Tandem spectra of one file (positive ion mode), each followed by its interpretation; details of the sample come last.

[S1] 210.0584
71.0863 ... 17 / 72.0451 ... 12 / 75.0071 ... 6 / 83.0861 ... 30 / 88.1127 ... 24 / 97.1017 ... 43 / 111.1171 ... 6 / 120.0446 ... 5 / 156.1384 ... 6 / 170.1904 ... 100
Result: Composition C10H12NO2S+; not identified further. A better scan would help confirm this. Much of the strong signal is not assigned to this ion. Retention time: 589 s.

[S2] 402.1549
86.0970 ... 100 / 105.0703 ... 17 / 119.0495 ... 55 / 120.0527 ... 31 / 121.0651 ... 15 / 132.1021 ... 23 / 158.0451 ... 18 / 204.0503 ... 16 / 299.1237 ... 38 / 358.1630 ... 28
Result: Small ions: 158.0451 C6H8NO4+, 132.1021 C6H14NO2+, 121.0651 C8H9O+, 105.0703 C8H9+, 86.0970 C5H12N+. Retention time: 590 s.

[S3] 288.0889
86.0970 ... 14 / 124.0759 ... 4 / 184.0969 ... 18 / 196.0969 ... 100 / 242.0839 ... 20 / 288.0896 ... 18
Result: Mass differences fit CH2O2 to 242.0839. Small ions: 86.0970 C5H12N+. Retention time: 593 s.

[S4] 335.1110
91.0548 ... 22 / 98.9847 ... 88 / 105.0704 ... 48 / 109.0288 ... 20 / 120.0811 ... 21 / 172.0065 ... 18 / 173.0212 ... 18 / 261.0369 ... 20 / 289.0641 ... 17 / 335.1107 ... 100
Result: Small ions: 120.0811 C8H10N+, 109.0288 C6H5O2+, 105.0704 C8H9+, 91.0548 C7H7+. Retention time: 594 s.

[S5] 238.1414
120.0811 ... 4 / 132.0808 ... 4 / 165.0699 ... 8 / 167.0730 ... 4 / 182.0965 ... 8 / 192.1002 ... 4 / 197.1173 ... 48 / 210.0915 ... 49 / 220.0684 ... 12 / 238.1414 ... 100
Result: Tentative composition C11H21NNaO3+. This ion alone may not settle the call. Retention time: 596 s.

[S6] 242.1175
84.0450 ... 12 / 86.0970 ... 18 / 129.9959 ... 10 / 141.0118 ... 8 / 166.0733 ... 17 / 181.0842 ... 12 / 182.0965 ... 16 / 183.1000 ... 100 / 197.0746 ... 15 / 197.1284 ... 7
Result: Composition C15H16NO2+; not identified further. A better scan would help confirm this. Much of the strong signal is not assigned to this ion. Retention time: 597 s.

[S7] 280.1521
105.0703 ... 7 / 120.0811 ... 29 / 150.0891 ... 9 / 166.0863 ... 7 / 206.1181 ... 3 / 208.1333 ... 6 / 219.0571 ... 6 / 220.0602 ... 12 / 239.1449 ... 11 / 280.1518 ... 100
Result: Not annotated. Retention time: 597 s.

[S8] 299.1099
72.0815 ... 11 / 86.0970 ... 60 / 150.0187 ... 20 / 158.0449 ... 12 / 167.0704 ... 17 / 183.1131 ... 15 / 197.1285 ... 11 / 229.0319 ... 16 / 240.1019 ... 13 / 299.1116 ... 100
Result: Small ions: 86.0970 C5H12N+, 72.0815 C4H10N+. Retention time: 598 s.

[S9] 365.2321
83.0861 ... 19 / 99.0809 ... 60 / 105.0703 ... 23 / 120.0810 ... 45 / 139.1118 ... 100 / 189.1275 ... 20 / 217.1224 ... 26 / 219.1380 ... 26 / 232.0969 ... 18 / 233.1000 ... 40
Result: Small ions: 139.1118 C9H15O+, 120.0810 C8H10N+, 105.0703 C8H9+, 99.0809 C6H11O+, 83.0861 C6H11+. Retention time: 599 s.

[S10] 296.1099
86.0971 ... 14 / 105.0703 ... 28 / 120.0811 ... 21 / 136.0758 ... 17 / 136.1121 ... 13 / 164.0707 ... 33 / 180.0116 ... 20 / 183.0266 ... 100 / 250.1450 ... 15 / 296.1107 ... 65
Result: Small ions: 136.1121 C9H14N+, 136.0758 C8H10NO+, 120.0811 C8H10N+, 105.0703 C8H9+, 86.0971 C5H12N+. Retention time: 603 s.

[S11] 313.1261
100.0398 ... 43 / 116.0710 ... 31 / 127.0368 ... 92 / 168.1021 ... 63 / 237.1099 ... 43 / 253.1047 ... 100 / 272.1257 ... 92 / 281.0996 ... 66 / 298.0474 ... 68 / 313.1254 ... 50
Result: Mass differences fit CH4O to 281.0996, C2H4O2 to 253.1047. Small ions: 116.0710 C5H10NO2+, 100.0398 C4H6NO2+. Retention time: 605 s.

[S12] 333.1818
105.0703 ... 58 (C8H9+) / 120.0811 ... 9 (C8H10N+) / 130.0653 ... 19 (C9H8N+) / 157.0762 ... 100 (C10H9N2+ (loss of C8H16O4)) / 158.0601 ... 16 (C10H8NO+ (loss of C8H17NO3)) / 175.0868 ... 21 (C10H11N2O+ (loss of C8H14O3)) / 217.0983 ... 9 (C12H13N2O2+ (loss of C6H12O2)) / 245.0938 ... 11 / 273.1598 ... 16 (C16H21N2O2+ (loss of C2H4O2)) / 291.0863 ... 11
Result: Tentative composition C18H25N2O4+. A better scan would help confirm this. Retention time: 606 s.

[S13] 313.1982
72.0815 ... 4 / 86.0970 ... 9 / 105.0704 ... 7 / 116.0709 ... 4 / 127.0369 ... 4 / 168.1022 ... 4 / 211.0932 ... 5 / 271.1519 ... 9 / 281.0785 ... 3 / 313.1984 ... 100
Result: Mass differences fit C3H6 to 271.1519. Small ions: 105.0704 C8H9+, 86.0970 C5H12N+. Retention time: 609 s.

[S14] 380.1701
93.0704 ... 31 (C7H9+) / 95.0860 ... 51 (C7H11+) / 105.0703 ... 100 (C8H9+) / 120.0812 ... 31 / 170.0449 ... 92 (C7H8NO4+) / 171.0484 ... 51 / 191.0902 ... 38 / 219.1211 ... 30 / 243.0795 ... 29 / 247.1158 ... 85
Result: Tentative composition C19H26NO7+. Retention time: 611 s.

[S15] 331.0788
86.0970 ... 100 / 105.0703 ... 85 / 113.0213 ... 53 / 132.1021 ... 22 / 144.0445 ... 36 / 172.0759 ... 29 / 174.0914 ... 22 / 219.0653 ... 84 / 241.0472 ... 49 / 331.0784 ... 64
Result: Small ions: 132.1021 C6H14NO2+, 105.0703 C8H9+, 86.0970 C5H12N+. Retention time: 611 s.

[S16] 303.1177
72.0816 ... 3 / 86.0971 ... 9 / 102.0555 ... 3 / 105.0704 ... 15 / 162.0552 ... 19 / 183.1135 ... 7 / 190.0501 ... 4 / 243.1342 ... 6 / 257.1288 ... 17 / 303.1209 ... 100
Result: Small ions: 105.0704 C8H9+, 102.0555 C4H8NO2+, 86.0971 C5H12N+. Retention time: 613 s.

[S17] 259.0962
86.0970 ... 9 / 113.0601 ... 8 (C6H9O2+ (loss of C9H6O2)) / 130.0500 ... 4 / 167.0341 ... 4 (C8H7O4+ (loss of C7H8)) / 190.0864 ... 4 / 191.0703 ... 12 (C11H11O3+ (loss of C4H4O)) / 200.0786 ... 12 / 200.1132 ... 5 / 219.0653 ... 100 (C12H11O4+ (loss of C3H4))
Result: Tentative composition C15H15O4+. Retention time: 616 s.

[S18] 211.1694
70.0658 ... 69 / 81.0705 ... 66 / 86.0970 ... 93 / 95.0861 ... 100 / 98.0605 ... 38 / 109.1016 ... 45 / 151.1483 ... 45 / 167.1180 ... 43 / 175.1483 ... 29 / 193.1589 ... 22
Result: Mass differences fit H2O to 193.1589, 2 H2O to 175.1483, C2H4O2 to 151.1483. Small ions: 167.1180 C9H15N2O+, 151.1483 C11H19+, 109.1016 C8H13+, 95.0861 C7H11+, 81.0705 C6H9+. Retention time: 616 s.

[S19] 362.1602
100.0762 ... 28 (C5H10NO+) / 105.0703 ... 17 (C8H9+) / 121.0287 ... 16 (C7H5O2+) / 163.0754 ... 29 (C10H11O2+ (loss of C9H13NO4)) / 191.0702 ... 33 (C11H11O3+ (loss of C8H13NO3)) / 195.1493 ... 17 / 232.0969 ... 100 (C13H14NO3+ (loss of C6H10O3)) / 304.1331 ... 31 / 318.1702 ... 25 (C18H24NO4+ (loss of CO2)) / 332.1277 ... 14
Result: Ion C19H24NO6+, likely [M+H]+ of C19H23NO6; structure open. Retention time: 619 s.

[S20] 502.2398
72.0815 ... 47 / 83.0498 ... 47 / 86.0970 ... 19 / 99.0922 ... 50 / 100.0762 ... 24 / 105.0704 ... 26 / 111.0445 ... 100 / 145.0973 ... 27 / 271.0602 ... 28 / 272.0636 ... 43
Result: Small ions: 145.0973 C6H13N2O2+, 111.0445 C6H7O2+, 105.0704 C8H9+, 100.0762 C5H10NO+, 99.0922 C5H11N2+, 86.0970 C5H12N+, 83.0498 C5H7O+. Retention time: 619 s.

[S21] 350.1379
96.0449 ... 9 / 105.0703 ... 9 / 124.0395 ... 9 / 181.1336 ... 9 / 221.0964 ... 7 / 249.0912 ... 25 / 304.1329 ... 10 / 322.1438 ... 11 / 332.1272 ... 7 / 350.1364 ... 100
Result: Reads as calcium adduct ion (CaC15H24N3O4+). Retention time: 620 s.

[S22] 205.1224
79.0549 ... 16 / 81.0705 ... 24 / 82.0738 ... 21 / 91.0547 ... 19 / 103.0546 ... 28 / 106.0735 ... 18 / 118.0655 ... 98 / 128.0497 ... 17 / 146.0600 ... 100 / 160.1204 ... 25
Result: Tentative composition C13H17O2+. Much of the strong signal is not assigned to this ion. Retention time: 625 s.

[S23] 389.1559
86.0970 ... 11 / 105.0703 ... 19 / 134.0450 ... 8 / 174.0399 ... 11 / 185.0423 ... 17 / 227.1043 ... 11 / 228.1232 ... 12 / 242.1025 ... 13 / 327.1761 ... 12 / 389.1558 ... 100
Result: Mass differences fit C6H10O5 to 227.1043. Small ions: 105.0703 C8H9+, 86.0970 C5H12N+. Retention time: 627 s.

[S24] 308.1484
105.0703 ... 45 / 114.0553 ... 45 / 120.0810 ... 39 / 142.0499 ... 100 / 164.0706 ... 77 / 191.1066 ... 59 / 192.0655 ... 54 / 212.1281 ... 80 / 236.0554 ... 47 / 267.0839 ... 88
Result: Mass differences fit C8H13NO5 to 105.0703. Small ions: 142.0499 C6H8NO3+, 120.0810 C8H10N+, 114.0553 C5H8NO2+, 105.0703 C8H9+. Retention time: 628 s.

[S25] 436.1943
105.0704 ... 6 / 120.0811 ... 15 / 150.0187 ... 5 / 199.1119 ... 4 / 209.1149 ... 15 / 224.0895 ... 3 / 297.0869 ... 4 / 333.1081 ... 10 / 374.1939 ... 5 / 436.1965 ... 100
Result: Small ions: 120.0811 C8H10N+, 105.0704 C8H9+. Retention time: 630 s.

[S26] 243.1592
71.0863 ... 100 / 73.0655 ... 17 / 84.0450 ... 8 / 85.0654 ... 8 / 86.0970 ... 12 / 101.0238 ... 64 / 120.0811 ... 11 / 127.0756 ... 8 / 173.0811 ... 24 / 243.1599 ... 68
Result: Small ions: 173.0811 C8H13O4+, 127.0756 C7H11O2+, 120.0811 C8H10N+, 101.0238 C4H5O3+, 86.0970 C5H12N+, 85.0654 C5H9O+, 73.0655 C4H9O+. Retention time: 634 s.

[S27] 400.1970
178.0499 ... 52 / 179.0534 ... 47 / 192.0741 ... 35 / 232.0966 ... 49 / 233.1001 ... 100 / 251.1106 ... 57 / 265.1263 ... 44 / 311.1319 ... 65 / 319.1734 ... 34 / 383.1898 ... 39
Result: Tentative composition C19H30NO8+. This ion alone may not settle the call. Retention time: 635 s.

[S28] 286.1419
72.0815 ... 21 (C4H10N+) / 86.0970 ... 19 (C5H12N+) / 101.0602 ... 72 (C5H9O2+ (loss of C10H12NNaO)) / 105.0703 ... 21 (C8H9+ (loss of C7H12NNaO3)) / 120.0811 ... 15 (C8H10N+ (loss of C7H11NaO3)) / 144.1020 ... 9 (C7H14NO2+ (loss of C8H7NaO)) / 159.0683 ... 8 / 160.0758 ... 12 (C10H10NO+ (loss of C5H11NaO2)) / 228.1022 ... 60 / 260.1287 ... 100
Result: Ion C15H21NNaO3+, likely [M+Na]+ of C15H21NO3; structure open. This ion alone may not settle the call. Retention time: 637 s.

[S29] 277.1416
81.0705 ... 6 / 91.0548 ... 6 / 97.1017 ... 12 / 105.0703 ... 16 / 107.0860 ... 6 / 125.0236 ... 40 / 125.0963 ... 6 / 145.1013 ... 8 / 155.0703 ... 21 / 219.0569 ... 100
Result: Tentative composition C14H22NaO4+. This ion alone may not settle the call. Much of the strong signal is not assigned to this ion. Retention time: 638 s.

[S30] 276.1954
86.0970 ... 20 (C5H12N+ (loss of C12H14O2)) / 91.0547 ... 21 (C7H7+ (loss of C10H19NO2)) / 105.0703 ... 26 (C8H9+ (loss of C9H17NO2)) / 117.0701 ... 19 (C9H9+ (loss of C8H17NO2)) / 119.0858 ... 70 (C9H11+ (loss of C8H15NO2)) / 121.1014 ... 15 (C9H13+ (loss of C8H13NO2)) / 145.1012 ... 62 (C11H13+ (loss of C6H13NO2)) / 163.1117 ... 90 (C11H15O+ (loss of C6H11NO)) / 191.1066 ... 100 (C12H15O2+ (loss of C5H11N)) / 230.0481 ... 20
Result: Ion C17H26NO2+, likely [M+H]+ of C17H25NO2; structure open. Retention time: 639 s.

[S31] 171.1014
73.0655 ... 78 (C4H9O+ (loss of C5H6O2)) / 83.0498 ... 43 (C5H7O+ (loss of C4H8O2)) / 97.0289 ... 60 (C5H5O2+ (loss of C4H10O)) / 99.0445 ... 56 (C5H7O2+ (loss of C4H8O)) / 101.0601 ... 55 (C5H9O2+ (loss of C4H6O)) / 111.0080 ... 56 / 111.0444 ... 84 (C6H7O2+ (loss of C3H8O)) / 128.0623 ... 79 / 139.0027 ... 75 / 143.0856 ... 100
Result: Composition C9H15O3+; not identified further. Retention time: 643 s.

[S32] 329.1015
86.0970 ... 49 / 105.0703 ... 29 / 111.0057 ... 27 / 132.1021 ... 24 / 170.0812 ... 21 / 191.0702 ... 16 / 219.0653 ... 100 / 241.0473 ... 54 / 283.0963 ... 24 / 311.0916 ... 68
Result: Mass differences fit H2O to 311.0916, CH2O2 to 283.0963. Small ions: 170.0812 C8H12NO3+, 132.1021 C6H14NO2+, 105.0703 C8H9+, 86.0970 C5H12N+. Retention time: 643 s.

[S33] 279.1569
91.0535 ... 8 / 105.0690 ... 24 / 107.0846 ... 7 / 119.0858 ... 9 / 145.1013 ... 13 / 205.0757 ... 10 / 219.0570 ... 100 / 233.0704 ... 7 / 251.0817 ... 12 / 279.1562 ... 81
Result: Tentative composition C14H24NaO4+. A better scan would help confirm this. Retention time: 645 s.

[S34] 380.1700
88.0399 ... 36 (C3H6NO2+) / 93.0704 ... 43 (C7H9+) / 105.0703 ... 87 (C8H9+) / 138.0187 ... 42 (C6H4NO3+) / 174.1126 ... 35 (C8H16NO3+) / 202.1074 ... 80 (C9H16NO4+ (loss of C10H10O3)) / 218.1177 ... 50 (C13H16NO2+ (loss of C6H10O5)) / 242.1022 ... 38 (C11H16NO5+ (loss of C8H10O2)) / 263.0815 ... 100 / 309.0869 ... 46
Result: Ion C19H26NO7+, likely [M+H]+ of C19H25NO7; structure open. Retention time: 647 s.

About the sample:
Study organism: Streptomyces
Mass spectrometer: Q Exactive
Extract: methanol
Genotype: wild type
Title: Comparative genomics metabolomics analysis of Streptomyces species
